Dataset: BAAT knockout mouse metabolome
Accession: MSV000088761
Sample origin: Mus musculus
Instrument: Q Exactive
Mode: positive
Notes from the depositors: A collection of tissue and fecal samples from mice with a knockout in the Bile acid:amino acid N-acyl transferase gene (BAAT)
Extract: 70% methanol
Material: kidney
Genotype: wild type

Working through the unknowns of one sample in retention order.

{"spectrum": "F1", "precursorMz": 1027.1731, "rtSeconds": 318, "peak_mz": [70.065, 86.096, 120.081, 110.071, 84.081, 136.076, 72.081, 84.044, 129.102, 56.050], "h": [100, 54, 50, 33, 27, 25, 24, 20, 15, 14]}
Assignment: Small ions: 136.076 C8H10NO+, 129.102 C6H13N2O+, 120.081 C8H10N+, 110.071 C5H8N3+, 86.096 C5H12N+, 84.081 C5H10N+, 84.044 C4H6NO+, 72.081 C4H10N+, 70.065 C4H8N+, 56.050 C3H6N+.

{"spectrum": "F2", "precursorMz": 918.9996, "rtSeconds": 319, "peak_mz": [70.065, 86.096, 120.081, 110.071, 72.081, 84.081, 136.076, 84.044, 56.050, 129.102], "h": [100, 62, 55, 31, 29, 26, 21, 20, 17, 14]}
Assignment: Small ions: 136.076 C8H10NO+, 129.102 C6H13N2O+, 120.081 C8H10N+, 110.071 C5H8N3+, 86.096 C5H12N+, 84.081 C5H10N+, 84.044 C4H6NO+, 72.081 C4H10N+, 70.065 C4H8N+, 56.050 C3H6N+.

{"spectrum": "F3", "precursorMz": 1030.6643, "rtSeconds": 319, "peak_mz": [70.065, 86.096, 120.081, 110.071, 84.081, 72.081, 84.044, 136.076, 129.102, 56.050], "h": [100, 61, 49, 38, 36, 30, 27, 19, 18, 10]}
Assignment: Small ions: 136.076 C8H10NO+, 129.102 C6H13N2O+, 120.081 C8H10N+, 110.071 C5H8N3+, 86.096 C5H12N+, 84.081 C5H10N+, 84.044 C4H6NO+, 72.081 C4H10N+, 70.065 C4H8N+, 56.050 C3H6N+.

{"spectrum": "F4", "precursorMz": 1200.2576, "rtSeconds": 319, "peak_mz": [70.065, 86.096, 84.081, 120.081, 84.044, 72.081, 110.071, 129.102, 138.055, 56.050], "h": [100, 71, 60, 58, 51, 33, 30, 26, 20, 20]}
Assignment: Small ions: 138.055 C7H8NO2+, 129.102 C6H13N2O+, 120.081 C8H10N+, 110.071 C5H8N3+, 86.096 C5H12N+, 84.081 C5H10N+, 84.044 C4H6NO+, 72.081 C4H10N+, 70.065 C4H8N+, 56.050 C3H6N+.

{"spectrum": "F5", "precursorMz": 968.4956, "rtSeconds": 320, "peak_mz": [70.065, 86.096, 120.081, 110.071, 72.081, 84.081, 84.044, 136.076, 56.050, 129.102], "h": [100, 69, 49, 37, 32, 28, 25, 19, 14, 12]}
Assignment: Small ions: 136.076 C8H10NO+, 129.102 C6H13N2O+, 120.081 C8H10N+, 110.071 C5H8N3+, 86.096 C5H12N+, 84.081 C5H10N+, 84.044 C4H6NO+, 72.081 C4H10N+, 70.065 C4H8N+, 56.050 C3H6N+.

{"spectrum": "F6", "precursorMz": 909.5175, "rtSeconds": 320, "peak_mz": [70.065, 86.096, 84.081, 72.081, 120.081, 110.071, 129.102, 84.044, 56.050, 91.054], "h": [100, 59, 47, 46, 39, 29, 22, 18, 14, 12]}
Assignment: Small ions: 129.102 C6H13N2O+, 120.081 C8H10N+, 110.071 C5H8N3+, 91.054 C7H7+, 86.096 C5H12N+, 84.081 C5H10N+, 84.044 C4H6NO+, 72.081 C4H10N+, 70.065 C4H8N+, 56.050 C3H6N+.

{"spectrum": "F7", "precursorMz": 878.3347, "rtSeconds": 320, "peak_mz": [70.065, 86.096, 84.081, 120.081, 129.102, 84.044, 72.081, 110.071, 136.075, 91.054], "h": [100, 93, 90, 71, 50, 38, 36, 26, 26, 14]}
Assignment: Small ions: 136.075 C8H10NO+, 129.102 C6H13N2O+, 120.081 C8H10N+, 110.071 C5H8N3+, 91.054 C7H7+, 86.096 C5H12N+, 84.081 C5H10N+, 84.044 C4H6NO+, 72.081 C4H10N+, 70.065 C4H8N+.

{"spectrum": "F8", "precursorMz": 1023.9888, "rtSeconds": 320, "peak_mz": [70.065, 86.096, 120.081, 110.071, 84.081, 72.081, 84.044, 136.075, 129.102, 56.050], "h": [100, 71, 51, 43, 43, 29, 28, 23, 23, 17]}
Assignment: Small ions: 136.075 C8H10NO+, 129.102 C6H13N2O+, 120.081 C8H10N+, 110.071 C5H8N3+, 86.096 C5H12N+, 84.081 C5H10N+, 84.044 C4H6NO+, 72.081 C4H10N+, 70.065 C4H8N+, 56.050 C3H6N+.
